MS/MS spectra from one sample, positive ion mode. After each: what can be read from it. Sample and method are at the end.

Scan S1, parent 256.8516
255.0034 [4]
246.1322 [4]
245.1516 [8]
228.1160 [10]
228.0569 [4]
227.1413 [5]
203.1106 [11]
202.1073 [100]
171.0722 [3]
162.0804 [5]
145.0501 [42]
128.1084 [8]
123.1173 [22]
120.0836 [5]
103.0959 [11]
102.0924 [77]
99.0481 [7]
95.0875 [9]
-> Formula: undetermined. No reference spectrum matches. RT = 3.0 min

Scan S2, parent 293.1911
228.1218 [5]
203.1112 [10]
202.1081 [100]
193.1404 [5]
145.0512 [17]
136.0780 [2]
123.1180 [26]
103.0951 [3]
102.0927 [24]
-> By mass alone: 123.1180 C9H15+, 102.0927 C5H12NO+. Formula: undetermined. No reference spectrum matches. RT = 2.6 min

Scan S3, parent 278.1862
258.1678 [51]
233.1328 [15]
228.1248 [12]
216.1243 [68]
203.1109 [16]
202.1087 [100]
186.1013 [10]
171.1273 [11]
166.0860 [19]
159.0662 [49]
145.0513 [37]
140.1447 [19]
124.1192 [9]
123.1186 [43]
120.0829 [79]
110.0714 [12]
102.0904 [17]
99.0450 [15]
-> By mass alone: 140.1447 C9H18N+, 99.0450 C5H7O2+. Formula: undetermined. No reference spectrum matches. RT = 3.0 min

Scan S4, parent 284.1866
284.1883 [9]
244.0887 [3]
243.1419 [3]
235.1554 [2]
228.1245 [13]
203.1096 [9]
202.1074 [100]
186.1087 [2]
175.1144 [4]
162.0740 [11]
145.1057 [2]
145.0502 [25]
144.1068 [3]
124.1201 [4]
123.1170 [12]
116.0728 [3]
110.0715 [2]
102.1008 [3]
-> Ion formula probably C15H26NO4+. A better scan would help confirm this. RT = 3.0 min.
Peak formulas, by exact mass: m/z 123.1170 C9H15+; m/z 145.0502 C6H9O4+; m/z 202.1074 C9H16NO4+ (loss of C6H10); m/z 228.1245 C11H18NO4+ (loss of C4H8); m/z 284.1883 C15H26NO4+ (precursor)

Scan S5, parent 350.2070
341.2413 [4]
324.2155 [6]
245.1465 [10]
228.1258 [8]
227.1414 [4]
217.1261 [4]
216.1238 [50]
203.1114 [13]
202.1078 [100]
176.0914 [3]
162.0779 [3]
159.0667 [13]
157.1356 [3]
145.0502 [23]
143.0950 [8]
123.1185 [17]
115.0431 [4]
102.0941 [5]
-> Formula candidates: C18H28N3O4+ 0.30. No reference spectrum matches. RT = 3.1 min

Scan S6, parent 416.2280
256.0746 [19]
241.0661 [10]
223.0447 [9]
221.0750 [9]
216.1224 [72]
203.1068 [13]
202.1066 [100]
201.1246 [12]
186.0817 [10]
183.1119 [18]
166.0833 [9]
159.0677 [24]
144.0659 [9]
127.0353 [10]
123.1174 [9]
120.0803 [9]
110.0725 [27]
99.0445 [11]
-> The ion is C20H34NO8+. A better scan would help confirm this. RT = 2.6 min

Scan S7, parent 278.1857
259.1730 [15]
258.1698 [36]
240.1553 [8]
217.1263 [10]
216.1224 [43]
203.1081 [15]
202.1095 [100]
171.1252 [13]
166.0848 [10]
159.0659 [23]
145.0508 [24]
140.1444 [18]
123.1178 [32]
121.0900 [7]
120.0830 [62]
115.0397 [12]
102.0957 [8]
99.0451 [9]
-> By mass alone: 140.1444 C9H18N+, 123.1178 C9H15+, 99.0451 C5H7O2+. Formula: undetermined. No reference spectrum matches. RT = 2.9 min

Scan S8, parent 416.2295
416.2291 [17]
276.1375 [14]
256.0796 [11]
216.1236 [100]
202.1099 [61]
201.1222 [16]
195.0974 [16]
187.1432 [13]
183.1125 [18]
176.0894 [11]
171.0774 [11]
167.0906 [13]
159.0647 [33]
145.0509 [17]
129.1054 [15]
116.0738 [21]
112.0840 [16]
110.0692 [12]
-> Ion formula probably C20H34NO8+. A better scan would help confirm this. Much of the strong signal is not assigned to this ion. RT = 2.7 min

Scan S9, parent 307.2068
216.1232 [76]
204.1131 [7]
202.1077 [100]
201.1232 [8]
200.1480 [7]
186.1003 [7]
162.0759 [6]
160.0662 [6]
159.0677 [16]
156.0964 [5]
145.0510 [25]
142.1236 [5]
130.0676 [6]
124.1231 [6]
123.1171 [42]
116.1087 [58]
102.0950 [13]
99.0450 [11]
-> By mass alone: 142.1236 C8H16NO+, 123.1171 C9H15+, 99.0450 C5H7O2+. Formula: undetermined. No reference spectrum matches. RT = 3.1 min

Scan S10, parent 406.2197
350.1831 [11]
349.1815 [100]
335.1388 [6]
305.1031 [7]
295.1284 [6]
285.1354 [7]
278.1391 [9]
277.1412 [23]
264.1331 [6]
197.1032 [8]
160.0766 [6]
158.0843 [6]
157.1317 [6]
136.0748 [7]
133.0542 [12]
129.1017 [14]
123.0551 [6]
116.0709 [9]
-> By mass alone: 116.0709 C5H10NO2+. Formula: undetermined. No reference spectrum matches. RT = 2.7 min

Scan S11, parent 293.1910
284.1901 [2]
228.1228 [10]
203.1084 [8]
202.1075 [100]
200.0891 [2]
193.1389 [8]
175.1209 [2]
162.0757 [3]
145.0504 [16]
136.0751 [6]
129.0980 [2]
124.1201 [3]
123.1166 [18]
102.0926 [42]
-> By mass alone: 123.1166 C9H15+, 102.0926 C5H12NO+. Formula: undetermined. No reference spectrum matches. RT = 2.6 min

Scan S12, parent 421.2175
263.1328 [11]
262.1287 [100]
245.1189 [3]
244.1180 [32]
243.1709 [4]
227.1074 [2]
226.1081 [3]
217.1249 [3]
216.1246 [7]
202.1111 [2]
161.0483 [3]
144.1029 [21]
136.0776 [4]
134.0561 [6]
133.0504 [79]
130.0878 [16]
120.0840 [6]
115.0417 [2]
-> By mass alone: 144.1029 C7H14NO2+, 130.0878 C6H12NO2+. Formula: undetermined. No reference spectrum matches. RT = 2.8 min

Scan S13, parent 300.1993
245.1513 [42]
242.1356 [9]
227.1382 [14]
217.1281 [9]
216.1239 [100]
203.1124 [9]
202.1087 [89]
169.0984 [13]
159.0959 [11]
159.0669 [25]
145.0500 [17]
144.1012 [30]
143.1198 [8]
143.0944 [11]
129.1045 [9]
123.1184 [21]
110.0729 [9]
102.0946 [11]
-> Formula: undetermined. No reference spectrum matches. RT = 2.8 min

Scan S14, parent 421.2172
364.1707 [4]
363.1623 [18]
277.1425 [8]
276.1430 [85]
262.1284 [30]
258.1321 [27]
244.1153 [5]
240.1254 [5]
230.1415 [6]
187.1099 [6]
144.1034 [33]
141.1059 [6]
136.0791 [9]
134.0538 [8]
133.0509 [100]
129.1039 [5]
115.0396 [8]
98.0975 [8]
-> By mass alone: 144.1034 C7H14NO2+, 115.0396 C5H7O3+, 98.0975 C6H12N+. Formula: undetermined. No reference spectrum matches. RT = 2.7 min

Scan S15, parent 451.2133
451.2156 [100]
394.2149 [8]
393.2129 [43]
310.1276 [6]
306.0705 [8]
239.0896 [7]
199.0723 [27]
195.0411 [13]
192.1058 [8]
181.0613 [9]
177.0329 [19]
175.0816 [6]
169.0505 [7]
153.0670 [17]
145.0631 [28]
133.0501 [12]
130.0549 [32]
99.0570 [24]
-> Formula: undetermined. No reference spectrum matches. RT = 2.9 min

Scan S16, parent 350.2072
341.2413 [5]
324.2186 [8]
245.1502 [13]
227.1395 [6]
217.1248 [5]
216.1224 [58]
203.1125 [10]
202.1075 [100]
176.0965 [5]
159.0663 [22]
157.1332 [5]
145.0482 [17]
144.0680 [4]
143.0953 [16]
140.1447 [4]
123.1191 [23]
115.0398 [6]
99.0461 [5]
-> By mass alone: 115.0398 C5H7O3+. Formula candidates: C18H28N3O4+ 0.37. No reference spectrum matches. RT = 3.1 min

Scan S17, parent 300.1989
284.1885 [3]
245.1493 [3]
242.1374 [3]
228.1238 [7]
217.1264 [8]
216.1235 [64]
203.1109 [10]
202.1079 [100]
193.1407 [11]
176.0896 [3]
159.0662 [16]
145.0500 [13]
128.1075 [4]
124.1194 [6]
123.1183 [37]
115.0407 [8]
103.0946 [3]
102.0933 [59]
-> Reads as magnesium adduct ion (MgC12H31NO4Na+). RT = 2.9 min

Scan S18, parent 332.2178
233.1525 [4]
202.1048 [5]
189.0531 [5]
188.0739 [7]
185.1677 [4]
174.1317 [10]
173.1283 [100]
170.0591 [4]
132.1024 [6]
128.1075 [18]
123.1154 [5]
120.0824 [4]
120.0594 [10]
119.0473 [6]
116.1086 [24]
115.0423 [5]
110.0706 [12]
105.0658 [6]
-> Ion C15H30N3O5+, likely [M+H]+ of C15H29N3O5; structure open. RT = 2.8 min.
Peak formulas, by exact mass: m/z 105.0658 C3H9N2O2+; m/z 110.0706 C5H8N3+; m/z 128.1075 C7H14NO+; m/z 132.1024 C6H14NO2+; m/z 173.1283 C8H17N2O2+
Candidates for C15H29N3O5 [M+H]+, with the chance of each: Ser-Ile-Ile, CCC(C)C(NC(=O)C(NC(=O)C(N)CO)C(C)CC)C(=O)O (0.14); Ser-Leu-Leu, CC(C)CC(NC(=O)C(CC(C)C)NC(=O)C(N)CO)C(=O)O (0.13); Thr-Val-Leu, CC(C)CC(NC(=O)C(NC(=O)C(N)C(C)O)C(C)C)C(=O)O (0.11); Ser-Ile-Leu, CCC(C)C(NC(=O)C(N)CO)C(=O)NC(CC(C)C)C(=O)O (0.10); Ser-Leu-Ile, CCC(C)C(NC(=O)C(CC(C)C)NC(=O)C(N)CO)C(=O)O (0.07); none of these (0.45)

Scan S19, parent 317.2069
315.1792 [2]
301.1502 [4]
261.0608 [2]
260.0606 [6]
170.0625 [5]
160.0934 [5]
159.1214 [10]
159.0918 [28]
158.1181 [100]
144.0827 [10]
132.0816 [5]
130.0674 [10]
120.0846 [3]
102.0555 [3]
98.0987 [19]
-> Ion C15H29N2O5+, likely [M+H]+ of C15H28N2O5; structure open. Class: Carboxylic acids and derivatives. RT = 3.1 min.
Peak formulas, by exact mass: m/z 132.0816 C9H10N+; m/z 158.1181 C8H16NO2+; m/z 159.0918 C10H11N2+

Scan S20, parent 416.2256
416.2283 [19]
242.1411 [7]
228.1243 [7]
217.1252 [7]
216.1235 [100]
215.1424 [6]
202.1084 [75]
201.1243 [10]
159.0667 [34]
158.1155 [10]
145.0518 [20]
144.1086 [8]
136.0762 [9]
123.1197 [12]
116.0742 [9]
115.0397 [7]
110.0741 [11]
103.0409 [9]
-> Ion C20H34NO8+, likely [M+H]+ of C20H33NO8; structure open. A better scan would help confirm this. RT = 2.8 min.
Peak formulas, by exact mass: m/z 115.0397 C5H7O3+; m/z 136.0762 C8H10NO+; m/z 145.0518 C9H7NO+•; m/z 159.0667 C7H11O4+; m/z 202.1084 C9H16NO4+; m/z 215.1424 C15H19O+; m/z 216.1235 C10H18NO4+; m/z 228.1243 C11H18NO4+; m/z 242.1411 C12H20NO4+; m/z 416.2283 C20H34NO8+ (precursor)
Candidates for C20H33NO8 [M+H]+, with the chance of each: COC(=O)CCC(=O)OCCN1C(C)(C)CC(OC(=O)CCC(=O)O)CC1(C)C (in silico) (0.16); none of these (0.84)

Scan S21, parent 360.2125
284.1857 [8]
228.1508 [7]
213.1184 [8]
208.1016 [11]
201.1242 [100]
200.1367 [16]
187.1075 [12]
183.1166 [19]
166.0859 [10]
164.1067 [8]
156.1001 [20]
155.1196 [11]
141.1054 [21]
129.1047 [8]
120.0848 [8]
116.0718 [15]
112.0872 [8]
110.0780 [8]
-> Ion formula probably C16H30N3O6+. A better scan would help confirm this. RT = 2.9 min.
Peak formulas, by exact mass: m/z 112.0872 C5H10N3+; m/z 116.0718 C5H10NO2+; m/z 164.1067 C10H14NO+; m/z 166.0859 C9H12NO2+; m/z 183.1166 C14H15+; m/z 187.1075 C8H15N2O3+; m/z 201.1242 C9H17N2O3+; m/z 228.1508 C14H18N3+; m/z 284.1857 C15H26NO4+ (loss of CH4N2O2)

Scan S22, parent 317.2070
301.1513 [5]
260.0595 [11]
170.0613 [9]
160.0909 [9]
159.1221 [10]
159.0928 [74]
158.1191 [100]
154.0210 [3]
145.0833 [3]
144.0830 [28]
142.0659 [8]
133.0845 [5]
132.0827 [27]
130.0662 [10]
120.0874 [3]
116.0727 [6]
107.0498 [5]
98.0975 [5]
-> Ion C15H29N2O5+, likely [M+H]+ of C15H28N2O5; structure open. Class: Carboxylic acids and derivatives. RT = 3.2 min.
Peak formulas, by exact mass: m/z 98.0975 C6H12N+; m/z 107.0498 C7H7O+; m/z 130.0662 C9H8N+; m/z 142.0659 C10H8N+; m/z 158.1191 C8H16NO2+; m/z 159.0928 C10H11N2+; m/z 170.0613 C11H8NO+

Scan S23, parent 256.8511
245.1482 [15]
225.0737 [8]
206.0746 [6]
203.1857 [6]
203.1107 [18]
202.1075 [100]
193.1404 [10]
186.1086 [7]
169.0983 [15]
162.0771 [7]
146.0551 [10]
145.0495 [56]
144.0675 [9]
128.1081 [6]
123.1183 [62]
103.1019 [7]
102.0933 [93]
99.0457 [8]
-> Formula: undetermined. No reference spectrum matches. RT = 3.0 min

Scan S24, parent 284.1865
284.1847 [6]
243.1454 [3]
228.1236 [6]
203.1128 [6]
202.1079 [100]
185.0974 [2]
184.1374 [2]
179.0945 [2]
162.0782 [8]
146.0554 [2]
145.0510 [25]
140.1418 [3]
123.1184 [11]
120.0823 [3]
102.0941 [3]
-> Ion formula probably C15H26NO4+. A better scan would help confirm this. RT = 2.9 min.
Peak formulas, by exact mass: m/z 145.0510 C6H9O4+; m/z 202.1079 C9H16NO4+ (loss of C6H10); m/z 228.1236 C11H18NO4+ (loss of C4H8); m/z 284.1847 C15H26NO4+ (precursor)

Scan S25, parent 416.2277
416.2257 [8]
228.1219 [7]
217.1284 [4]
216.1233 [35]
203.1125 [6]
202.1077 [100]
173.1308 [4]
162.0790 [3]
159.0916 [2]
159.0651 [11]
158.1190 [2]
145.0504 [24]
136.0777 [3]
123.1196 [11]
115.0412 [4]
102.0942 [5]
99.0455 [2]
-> Ion C20H34NO8+, likely [M+H]+ of C20H33NO8; structure open. A better scan would help confirm this. RT = 2.9 min.
Peak formulas, by exact mass: m/z 145.0504 C6H9O4+; m/z 159.0651 C7H11O4+; m/z 202.1077 C9H16NO4+; m/z 216.1233 C10H18NO4+; m/z 416.2257 C20H34NO8+ (precursor)
Candidates for C20H33NO8 [M+H]+, with the chance of each: COC(=O)CCC(=O)OC1CC(C)(C)N(CCOC(=O)CCC(=O)O)C(C)(C)C1 (in silico) (0.17); none of these (0.83)

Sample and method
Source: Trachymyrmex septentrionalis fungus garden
MS platform: maXis
Run details: method: C18 reversed phase, ESI positive, maXis Q-TOF; material: fungus garden; extract: dichloromethane:methanol 2:1
Data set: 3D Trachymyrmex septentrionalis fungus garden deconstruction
